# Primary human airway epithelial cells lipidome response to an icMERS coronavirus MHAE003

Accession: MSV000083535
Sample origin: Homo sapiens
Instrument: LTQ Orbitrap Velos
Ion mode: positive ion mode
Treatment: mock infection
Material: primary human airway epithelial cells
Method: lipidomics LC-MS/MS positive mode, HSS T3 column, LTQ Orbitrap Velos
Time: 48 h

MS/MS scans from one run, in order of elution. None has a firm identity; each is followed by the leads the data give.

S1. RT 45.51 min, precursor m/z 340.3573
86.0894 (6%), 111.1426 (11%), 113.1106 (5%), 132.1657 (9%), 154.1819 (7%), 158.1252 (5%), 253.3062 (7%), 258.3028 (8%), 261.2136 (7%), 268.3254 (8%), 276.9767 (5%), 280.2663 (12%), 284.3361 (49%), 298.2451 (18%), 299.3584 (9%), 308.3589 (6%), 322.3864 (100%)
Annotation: Ion formula probably C22H46NO+. A better scan would help confirm this. Some main peaks are unassigned, so the spectrum may be mixed.

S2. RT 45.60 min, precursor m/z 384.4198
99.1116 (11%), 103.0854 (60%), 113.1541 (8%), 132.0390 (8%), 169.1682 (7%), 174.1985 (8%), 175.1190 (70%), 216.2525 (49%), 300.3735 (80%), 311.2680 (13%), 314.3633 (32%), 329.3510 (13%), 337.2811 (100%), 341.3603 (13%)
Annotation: Ion formula probably C25H54NO+. A better scan would help confirm this. Some main peaks are unassigned, so the spectrum may be mixed.

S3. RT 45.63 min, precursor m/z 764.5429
91.0542 (15%) C7H7+, 93.0700 (7%) C7H9+, 95.0856 (8%) C7H11+, 107.0852 (4%) C8H11+, 109.1010 (5%) C8H13+, 117.0700 (22%) C9H9+, 118.0736 (4%), 119.0852 (4%) C9H11+, 120.9661 (4%), 121.1011 (7%) C9H13+, 124.9996 (6%) C2H6O4P+, 131.0850 (9%) C10H11+, 133.1011 (5%) C10H13+, 145.1016 (4%), 184.0733 (100%) C5H15NO4P+, 185.0769 (22%), 186.0771 (7%), 227.2010 (6%) C14H27O2+, 255.2312 (10%) C16H31O2+, 283.2633 (12%) C18H35O2+, 339.2906 (7%) C21H39O3+, 764.5349 (6%) precursor
Annotation: Tentatively the lipid PC 32:1;O2 (C40H78NO10P, [M+H]+). Estimated probability 0.58.

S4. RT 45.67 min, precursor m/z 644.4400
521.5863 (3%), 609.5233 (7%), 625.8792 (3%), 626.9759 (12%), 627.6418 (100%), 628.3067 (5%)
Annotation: Ion formula probably C38H60NO7+. The selected precursor is its M+2 isotope peak.

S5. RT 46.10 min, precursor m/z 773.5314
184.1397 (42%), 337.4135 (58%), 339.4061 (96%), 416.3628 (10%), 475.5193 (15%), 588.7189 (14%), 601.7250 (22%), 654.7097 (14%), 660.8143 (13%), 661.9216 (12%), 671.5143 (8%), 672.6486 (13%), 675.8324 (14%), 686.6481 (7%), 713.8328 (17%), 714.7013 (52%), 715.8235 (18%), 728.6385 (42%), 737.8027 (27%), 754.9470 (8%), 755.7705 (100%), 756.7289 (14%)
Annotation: Ion formula probably C42H78O10P+. Some main peaks are unassigned, so the spectrum may be mixed.

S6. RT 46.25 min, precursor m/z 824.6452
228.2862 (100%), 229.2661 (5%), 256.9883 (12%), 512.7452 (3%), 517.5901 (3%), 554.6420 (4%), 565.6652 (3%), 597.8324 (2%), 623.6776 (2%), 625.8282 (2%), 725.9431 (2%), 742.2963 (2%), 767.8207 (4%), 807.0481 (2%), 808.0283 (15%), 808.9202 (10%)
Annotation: Ion formula probably C44H90NO12+. A better scan would help confirm this. Some main peaks are unassigned, so the spectrum may be mixed.

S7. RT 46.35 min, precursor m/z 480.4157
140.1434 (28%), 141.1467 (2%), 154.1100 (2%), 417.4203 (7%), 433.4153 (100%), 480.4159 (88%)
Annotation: Ranked ion formulas (unconfirmed): C28H54N3O3+, score 0.44; C26H59NO4P+, score 0.35. Fragments with one fitting formula: 140.1434 C9H18N+.

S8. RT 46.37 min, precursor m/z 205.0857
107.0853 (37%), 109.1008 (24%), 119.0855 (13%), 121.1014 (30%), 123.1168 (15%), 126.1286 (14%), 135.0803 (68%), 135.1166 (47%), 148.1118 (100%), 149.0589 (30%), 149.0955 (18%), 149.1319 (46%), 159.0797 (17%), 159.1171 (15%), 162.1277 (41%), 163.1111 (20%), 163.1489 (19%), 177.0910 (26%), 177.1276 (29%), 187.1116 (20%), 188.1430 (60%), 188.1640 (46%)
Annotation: Ion formula probably C12H13O3+. A better scan would help confirm this.

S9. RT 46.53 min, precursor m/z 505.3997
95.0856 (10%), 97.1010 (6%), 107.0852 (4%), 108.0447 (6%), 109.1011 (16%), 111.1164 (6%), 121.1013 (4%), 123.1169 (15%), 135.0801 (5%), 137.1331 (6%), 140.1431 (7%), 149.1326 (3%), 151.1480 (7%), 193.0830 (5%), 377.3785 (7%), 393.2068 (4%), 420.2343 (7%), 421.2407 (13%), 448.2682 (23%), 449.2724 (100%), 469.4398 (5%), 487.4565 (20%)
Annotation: Fragments with one fitting formula: 151.1480 C11H19+, 140.1431 C9H18N+, 137.1331 C10H17+, 123.1169 C9H15+, 111.1164 C8H15+, 109.1011 C8H13+, 108.0447 C6H6NO+, 97.1010 C7H13+, 95.0856 C7H11+.

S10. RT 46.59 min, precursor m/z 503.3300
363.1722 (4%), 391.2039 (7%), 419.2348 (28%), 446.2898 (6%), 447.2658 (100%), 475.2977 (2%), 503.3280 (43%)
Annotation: Ranked ion formulas (unconfirmed): C37H43O+, score 0.24.

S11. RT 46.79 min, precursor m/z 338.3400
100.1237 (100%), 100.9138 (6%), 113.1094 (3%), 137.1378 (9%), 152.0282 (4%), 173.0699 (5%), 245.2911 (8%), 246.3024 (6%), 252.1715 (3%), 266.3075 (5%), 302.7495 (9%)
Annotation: Ranked ion formulas (unconfirmed): C22H44NO+, score 0.21.

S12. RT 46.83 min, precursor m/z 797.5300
306.1090 (6%), 339.4171 (23%), 361.4221 (12%), 457.3564 (59%), 458.3837 (99%), 459.3702 (100%) C26H51O6+, 460.3819 (68%), 461.3837 (46%) C26H53O6+, 485.5348 (6%), 625.8007 (17%), 656.8564 (13%), 685.8257 (8%), 695.7645 (7%), 699.8011 (9%), 737.7900 (6%), 738.7766 (8%), 739.8220 (7%), 741.8065 (7%), 754.8508 (5%), 765.8215 (6%), 779.8037 (88%), 780.7544 (12%)
Annotation: Ion formula probably C44H78O10P+.

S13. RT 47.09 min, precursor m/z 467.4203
93.0698 (4%) C7H9+, 96.0808 (4%) C6H10N+, 99.0917 (13%) C5H11N2+, 112.0756 (22%) C6H10NO+, 121.1010 (12%) C9H13+, 123.1167 (20%) C9H15+, 124.1119 (4%) C8H14N+, 126.0912 (16%) C7H12NO+, 127.0863 (4%), 138.1275 (100%) C9H16N+, 155.1541 (7%) C9H19N2+, 168.1381 (10%) C10H18NO+, 169.1334 (12%) C9H17N2O+, 183.1489 (53%) C10H19N2O+, 340.3208 (3%), 467.4188 (4%) precursor
Annotation: C28H55N2O3+; most likely C28H54N2O3 as [M+H]+. No structure assigned. Estimated probability 0.86.

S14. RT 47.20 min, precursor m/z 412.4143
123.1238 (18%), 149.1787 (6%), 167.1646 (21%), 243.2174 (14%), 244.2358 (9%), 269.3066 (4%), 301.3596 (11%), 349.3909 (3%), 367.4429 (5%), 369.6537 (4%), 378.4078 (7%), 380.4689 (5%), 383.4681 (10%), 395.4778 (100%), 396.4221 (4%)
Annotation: Ion formula probably C26H54NO2+. Some main peaks are unassigned, so the spectrum may be mixed.

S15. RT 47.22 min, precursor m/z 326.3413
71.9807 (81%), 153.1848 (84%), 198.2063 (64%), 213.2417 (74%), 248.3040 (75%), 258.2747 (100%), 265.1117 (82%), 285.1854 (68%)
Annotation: Ion formula probably C21H44NO+. Possibly formed in the source. Some main peaks are unassigned, so the spectrum may be mixed.

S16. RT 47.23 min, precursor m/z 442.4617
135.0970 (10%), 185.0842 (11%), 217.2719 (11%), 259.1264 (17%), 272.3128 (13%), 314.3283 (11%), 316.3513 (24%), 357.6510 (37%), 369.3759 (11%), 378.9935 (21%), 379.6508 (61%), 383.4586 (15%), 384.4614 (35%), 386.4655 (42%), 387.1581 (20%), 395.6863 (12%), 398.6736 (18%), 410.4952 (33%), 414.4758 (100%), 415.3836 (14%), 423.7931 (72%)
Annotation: Ion formula probably C28H60NO2+. A better scan would help confirm this. Some main peaks are unassigned, so the spectrum may be mixed.

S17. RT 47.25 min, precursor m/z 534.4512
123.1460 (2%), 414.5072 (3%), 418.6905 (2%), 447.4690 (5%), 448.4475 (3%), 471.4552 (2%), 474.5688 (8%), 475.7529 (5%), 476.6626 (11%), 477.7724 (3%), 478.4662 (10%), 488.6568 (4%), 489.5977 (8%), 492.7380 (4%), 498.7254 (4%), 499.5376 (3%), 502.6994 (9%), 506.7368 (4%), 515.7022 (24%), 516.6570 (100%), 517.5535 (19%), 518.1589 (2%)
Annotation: Ion formula probably C33H60NO4+. A better scan would help confirm this.

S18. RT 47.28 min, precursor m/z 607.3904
439.2035 (5%) C26H32O4P+, 495.2653 (100%) C30H40O4P+, 551.3286 (64%) C34H48O4P+ (C4H8 lost), 607.3911 (13%) precursor
Annotation: Ion formula probably C38H56O4P+. Estimated probability 0.70.
Ranked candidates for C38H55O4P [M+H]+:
- CC(C)(C)c1ccc(OP(=O)(Oc2ccc(C(C)(C)C)cc2C(C)(C)C)Oc2ccc(C(C)(C)C)cc2C(C)(C)C)cc1 (in silico) 0.14
- none of these 0.86

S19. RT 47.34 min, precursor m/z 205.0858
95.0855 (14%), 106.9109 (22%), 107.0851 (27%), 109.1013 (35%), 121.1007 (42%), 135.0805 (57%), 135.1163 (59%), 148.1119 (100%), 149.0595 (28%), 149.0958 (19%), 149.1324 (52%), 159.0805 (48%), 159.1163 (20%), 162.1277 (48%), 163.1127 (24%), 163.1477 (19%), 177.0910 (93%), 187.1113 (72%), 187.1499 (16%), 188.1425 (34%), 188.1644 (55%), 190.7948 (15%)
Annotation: Ion formula probably C12H13O3+.

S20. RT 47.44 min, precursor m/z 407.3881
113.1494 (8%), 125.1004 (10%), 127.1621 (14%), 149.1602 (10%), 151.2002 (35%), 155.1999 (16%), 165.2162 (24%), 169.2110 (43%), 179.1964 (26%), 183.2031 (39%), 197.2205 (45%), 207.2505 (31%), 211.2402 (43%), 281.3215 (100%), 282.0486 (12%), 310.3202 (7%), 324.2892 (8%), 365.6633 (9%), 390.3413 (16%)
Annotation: Composition C27H51O2+; not identified further. A better scan would help confirm this. Some main peaks are unassigned, so the spectrum may be mixed.

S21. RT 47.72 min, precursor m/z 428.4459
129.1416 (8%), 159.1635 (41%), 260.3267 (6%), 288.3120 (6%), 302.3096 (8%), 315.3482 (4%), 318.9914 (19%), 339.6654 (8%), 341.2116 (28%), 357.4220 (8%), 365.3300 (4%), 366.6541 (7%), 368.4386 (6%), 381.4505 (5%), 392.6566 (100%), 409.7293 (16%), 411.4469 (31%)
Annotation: Composition C27H58NO2+; not identified further. A better scan would help confirm this.

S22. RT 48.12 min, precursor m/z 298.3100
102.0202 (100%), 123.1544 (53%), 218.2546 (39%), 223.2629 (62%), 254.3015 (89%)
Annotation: Composition C19H40NO+; not identified further. Some main peaks are unassigned, so the spectrum may be mixed.
